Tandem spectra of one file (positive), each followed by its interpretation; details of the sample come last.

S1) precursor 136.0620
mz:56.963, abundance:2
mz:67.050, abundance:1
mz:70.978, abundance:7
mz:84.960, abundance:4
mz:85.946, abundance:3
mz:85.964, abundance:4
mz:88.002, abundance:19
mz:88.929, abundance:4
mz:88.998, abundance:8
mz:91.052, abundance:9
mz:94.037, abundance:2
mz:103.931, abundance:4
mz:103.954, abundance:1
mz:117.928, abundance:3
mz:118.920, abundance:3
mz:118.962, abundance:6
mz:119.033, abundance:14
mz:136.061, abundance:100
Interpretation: Tentative composition C5H6N5+. Eluted at 5.7 min.

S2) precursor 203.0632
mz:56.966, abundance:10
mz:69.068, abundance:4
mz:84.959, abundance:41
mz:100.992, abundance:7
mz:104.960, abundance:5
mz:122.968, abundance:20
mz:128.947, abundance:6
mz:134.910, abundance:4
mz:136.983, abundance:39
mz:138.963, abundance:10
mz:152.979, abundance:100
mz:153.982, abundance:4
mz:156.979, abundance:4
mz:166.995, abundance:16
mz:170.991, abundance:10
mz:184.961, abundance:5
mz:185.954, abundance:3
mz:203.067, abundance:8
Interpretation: Reads as calcium adduct ion (CaC5H15N4S+). (p = 0.53). Eluted at 5.8 min.

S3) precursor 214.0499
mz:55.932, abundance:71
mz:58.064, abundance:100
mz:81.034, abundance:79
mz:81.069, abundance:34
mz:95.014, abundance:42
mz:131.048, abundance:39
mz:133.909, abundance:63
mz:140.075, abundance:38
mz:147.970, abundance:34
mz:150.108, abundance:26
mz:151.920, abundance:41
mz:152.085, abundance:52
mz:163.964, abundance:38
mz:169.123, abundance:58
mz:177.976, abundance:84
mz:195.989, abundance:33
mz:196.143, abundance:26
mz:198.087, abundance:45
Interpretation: No confident formula. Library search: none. Eluted at 5.8 min.

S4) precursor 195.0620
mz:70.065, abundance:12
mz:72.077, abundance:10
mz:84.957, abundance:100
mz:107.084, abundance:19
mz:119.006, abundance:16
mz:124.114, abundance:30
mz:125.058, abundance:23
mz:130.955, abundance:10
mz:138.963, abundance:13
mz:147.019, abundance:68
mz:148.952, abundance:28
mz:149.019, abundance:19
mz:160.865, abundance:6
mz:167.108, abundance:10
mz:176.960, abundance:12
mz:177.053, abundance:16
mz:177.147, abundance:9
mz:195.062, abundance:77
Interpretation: Precursor loses C2H6O to 149.019. No confident formula. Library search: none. Eluted at 5.9 min.

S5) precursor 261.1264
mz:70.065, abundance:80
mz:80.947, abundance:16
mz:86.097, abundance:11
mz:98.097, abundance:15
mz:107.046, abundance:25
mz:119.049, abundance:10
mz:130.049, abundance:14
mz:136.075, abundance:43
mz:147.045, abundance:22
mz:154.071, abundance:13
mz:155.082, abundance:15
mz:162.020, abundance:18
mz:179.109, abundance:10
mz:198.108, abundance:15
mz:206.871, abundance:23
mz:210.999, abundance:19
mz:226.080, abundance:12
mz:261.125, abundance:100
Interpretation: No confident formula. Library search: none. Eluted at 6.1 min.

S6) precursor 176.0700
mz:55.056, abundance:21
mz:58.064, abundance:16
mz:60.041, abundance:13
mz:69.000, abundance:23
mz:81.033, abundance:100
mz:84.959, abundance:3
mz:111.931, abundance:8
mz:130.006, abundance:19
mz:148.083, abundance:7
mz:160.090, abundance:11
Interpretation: Tentative composition C10H10NO2+. Eluted at 6.2 min.

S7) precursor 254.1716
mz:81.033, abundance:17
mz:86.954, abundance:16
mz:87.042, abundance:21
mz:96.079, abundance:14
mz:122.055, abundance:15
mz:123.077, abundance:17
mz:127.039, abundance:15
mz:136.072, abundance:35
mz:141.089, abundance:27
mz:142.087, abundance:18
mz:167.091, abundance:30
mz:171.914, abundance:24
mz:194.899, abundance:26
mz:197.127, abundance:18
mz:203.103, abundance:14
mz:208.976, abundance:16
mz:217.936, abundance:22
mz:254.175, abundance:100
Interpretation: No confident formula. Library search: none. Eluted at 6.2 min.

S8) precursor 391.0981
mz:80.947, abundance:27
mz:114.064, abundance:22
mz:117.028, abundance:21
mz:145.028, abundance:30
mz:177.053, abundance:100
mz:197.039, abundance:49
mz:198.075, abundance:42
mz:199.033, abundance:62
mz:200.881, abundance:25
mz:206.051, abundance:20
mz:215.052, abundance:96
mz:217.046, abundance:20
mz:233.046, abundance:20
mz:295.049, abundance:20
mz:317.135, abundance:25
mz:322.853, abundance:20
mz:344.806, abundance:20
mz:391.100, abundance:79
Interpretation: [M+Na]+ of C17H20O9; a weak lead is 3-O-Feruloylquinic acid, COc1cc(C=CC(=O)OC2CC(O)(C(=O)O)CC(O)C2O)ccc1O or something close to it. Eluted at 6.5 min.

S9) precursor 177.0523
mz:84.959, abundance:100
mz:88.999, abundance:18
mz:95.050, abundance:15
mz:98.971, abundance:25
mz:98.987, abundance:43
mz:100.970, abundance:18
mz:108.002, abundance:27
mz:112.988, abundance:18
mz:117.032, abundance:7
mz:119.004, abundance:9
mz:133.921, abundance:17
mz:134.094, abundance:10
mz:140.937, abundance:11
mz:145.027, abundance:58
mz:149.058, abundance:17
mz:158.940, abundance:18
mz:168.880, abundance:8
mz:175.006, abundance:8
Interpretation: Precursor loses CO to 149.058, CH4O to 145.027. No confident formula. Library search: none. Eluted at 6.5 min.

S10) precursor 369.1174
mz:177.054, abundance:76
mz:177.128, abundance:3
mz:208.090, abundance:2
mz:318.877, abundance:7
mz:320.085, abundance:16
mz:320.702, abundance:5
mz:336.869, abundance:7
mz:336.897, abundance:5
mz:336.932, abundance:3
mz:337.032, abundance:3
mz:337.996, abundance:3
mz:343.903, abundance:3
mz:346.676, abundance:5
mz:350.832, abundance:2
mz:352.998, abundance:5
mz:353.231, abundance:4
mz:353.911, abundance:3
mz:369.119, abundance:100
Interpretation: [M+H]+ of C17H20O9; a weak lead is 3-O-Feruloylquinic acid, COc1cc(C=CC(=O)OC2CC(O)(C(=O)O)CC(O)C2O)ccc1O or something close to it. Another ion of the same compound would help confirm this. (p = 0.64). Eluted at 6.6 min.

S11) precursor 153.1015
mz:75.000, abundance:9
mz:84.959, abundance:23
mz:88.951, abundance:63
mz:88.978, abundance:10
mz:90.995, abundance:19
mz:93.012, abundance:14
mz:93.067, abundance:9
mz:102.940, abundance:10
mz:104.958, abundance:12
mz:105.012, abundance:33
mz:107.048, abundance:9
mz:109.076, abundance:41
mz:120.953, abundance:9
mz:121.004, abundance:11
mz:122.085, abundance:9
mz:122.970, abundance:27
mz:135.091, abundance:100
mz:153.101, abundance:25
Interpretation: Precursor loses H2O to 135.091. Likely formula C8H12N2O ([M+H]+, ion C8H13N2O+). Some main peaks are unassigned, so the spectrum may be mixed. Eluted at 6.6 min.

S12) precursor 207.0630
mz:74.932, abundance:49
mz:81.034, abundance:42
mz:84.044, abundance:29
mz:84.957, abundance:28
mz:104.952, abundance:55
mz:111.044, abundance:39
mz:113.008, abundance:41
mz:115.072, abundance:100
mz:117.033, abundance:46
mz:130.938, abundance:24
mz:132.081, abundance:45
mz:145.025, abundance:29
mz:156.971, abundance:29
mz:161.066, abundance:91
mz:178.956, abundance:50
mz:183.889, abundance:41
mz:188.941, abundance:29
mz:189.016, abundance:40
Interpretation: No confident formula. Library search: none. Eluted at 6.7 min.

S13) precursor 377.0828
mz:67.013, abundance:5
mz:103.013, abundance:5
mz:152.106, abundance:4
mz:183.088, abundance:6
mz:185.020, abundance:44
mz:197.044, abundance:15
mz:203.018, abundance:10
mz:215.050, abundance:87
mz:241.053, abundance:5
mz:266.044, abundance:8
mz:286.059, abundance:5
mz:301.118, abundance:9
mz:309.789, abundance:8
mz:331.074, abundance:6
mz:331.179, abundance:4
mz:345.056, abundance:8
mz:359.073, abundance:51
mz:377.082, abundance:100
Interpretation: Precursor loses H2O to 359.073. Tentative composition C16H18NaO9+. The call may need more than this one scan. (p = 0.51). Eluted at 6.7 min.

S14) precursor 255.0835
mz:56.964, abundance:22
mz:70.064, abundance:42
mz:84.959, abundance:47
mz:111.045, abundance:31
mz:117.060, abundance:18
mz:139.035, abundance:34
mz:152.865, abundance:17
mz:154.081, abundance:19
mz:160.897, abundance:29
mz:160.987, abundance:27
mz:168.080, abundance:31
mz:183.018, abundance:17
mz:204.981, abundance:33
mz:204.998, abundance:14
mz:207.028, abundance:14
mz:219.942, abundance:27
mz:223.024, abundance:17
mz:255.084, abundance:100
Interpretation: No confident formula. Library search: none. Eluted at 6.9 min.

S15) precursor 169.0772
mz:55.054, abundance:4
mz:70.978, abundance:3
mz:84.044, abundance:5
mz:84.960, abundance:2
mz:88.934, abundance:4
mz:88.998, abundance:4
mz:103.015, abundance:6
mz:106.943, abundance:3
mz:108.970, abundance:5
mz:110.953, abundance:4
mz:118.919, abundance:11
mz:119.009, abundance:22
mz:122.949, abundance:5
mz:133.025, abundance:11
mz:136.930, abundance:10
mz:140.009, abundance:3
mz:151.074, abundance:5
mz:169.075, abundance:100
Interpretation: No confident formula. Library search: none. Eluted at 7.0 min.

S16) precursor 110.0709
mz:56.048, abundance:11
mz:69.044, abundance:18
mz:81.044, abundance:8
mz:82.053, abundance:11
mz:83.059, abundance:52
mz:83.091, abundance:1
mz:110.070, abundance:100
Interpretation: No confident formula. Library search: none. Eluted at 7.1 min.

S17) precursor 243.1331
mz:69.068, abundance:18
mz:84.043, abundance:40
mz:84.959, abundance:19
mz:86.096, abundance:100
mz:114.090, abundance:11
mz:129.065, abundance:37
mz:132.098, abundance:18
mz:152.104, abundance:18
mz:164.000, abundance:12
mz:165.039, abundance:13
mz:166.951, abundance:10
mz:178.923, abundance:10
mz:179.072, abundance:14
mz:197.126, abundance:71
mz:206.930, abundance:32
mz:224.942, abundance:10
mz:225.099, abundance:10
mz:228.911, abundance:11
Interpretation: Precursor loses C5H7NO3 to 114.090. Likely formula C11H18N2O4 ([M+H]+, ion C11H19N2O4+). Eluted at 7.3 min.

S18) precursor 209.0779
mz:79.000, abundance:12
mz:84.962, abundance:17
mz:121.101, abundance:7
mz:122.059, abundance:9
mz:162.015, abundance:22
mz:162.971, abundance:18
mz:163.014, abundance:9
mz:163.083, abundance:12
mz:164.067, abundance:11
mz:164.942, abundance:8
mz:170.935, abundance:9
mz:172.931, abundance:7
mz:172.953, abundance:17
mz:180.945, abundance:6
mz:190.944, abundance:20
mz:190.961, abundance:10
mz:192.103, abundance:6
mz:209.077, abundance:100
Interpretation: No confident formula. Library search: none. Eluted at 7.4 min.

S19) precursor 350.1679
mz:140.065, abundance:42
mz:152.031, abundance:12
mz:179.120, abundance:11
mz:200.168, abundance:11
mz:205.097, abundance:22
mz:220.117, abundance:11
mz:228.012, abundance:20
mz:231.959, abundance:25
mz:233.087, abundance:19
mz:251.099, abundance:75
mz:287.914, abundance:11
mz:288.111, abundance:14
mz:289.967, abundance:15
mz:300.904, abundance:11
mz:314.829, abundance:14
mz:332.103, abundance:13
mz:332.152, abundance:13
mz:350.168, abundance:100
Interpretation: Tentative composition C15H25N3NaO5+. Eluted at 7.5 min.

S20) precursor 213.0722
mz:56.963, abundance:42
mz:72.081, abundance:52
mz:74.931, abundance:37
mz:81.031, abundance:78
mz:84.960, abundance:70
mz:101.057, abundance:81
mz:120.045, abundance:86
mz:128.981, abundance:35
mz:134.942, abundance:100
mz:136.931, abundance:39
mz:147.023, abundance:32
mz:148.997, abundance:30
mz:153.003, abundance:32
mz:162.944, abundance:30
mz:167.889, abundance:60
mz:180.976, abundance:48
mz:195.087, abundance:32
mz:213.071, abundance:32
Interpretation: Precursor loses C5H8O4 to 81.031. No confident formula. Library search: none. Eluted at 7.5 min.

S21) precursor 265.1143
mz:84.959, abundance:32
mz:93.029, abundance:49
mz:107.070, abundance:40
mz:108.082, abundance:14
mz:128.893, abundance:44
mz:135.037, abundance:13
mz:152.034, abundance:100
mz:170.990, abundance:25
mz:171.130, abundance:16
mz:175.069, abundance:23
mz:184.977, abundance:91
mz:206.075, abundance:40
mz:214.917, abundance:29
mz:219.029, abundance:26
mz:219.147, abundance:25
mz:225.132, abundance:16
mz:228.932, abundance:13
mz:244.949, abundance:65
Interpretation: No confident formula. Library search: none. Eluted at 7.6 min.

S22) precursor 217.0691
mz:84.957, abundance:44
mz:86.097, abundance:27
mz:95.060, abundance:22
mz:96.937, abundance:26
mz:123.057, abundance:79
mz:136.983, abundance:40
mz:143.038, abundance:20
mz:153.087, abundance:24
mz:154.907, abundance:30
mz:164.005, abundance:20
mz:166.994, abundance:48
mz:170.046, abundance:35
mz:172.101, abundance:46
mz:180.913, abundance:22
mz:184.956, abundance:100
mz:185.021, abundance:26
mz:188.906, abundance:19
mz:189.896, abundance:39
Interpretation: No confident formula. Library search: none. Eluted at 7.6 min.

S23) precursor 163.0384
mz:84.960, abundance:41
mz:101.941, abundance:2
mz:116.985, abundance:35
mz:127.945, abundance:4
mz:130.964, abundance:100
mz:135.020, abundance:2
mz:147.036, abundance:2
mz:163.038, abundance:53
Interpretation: Reads as inorganic or metal-containing ion. (p = 0.80). Eluted at 7.7 min.

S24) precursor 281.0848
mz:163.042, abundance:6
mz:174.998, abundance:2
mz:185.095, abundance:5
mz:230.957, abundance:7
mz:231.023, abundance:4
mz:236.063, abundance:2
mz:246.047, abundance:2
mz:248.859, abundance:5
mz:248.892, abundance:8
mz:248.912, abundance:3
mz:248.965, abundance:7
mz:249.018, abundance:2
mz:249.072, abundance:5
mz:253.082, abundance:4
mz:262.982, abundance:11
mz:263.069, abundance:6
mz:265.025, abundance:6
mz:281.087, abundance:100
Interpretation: Precursor loses H2O + NH3 to 246.047, CH3NO to 236.063. No confident formula. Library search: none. Eluted at 7.7 min.

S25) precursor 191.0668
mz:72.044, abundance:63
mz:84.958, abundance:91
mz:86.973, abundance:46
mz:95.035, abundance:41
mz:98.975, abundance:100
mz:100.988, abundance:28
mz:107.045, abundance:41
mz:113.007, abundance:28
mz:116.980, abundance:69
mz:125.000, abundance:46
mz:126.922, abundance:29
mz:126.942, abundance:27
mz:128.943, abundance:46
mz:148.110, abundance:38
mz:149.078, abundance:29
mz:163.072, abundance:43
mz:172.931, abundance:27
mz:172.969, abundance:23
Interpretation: Precursor loses CO to 163.072. No confident formula. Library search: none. Eluted at 7.7 min.

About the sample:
Species: Mus musculus
Mass spectrometer: 6545 Q-TOF LC/MS
Study design: Bronchoalveolar lavage fluid from mice with or without induced acute respiratory distress syndrome (ARDS) was profiled by untargeted LC-MS/MS. ARDS mice received sham, LPS, or engineered extracellular vesicles (IL4 or IL10) treatments, compared with healthy controls.
Preparation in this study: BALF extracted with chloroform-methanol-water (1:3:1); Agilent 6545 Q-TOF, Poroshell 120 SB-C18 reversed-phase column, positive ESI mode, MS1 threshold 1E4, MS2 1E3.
Health: ARDS
Latitude and longitude as deposited: 40.00 N, 83.02 W
Extract: chloroform-methanol-water (1:3:1)
Material: bronchoalveolar lavage fluid
Treatment: ARDS, engineered EVs (IL10)
Title: Untargeted metabolomics of mice BALF (treatment of ARDS with EVs) (POS mode 1E4 1E3)
Tags: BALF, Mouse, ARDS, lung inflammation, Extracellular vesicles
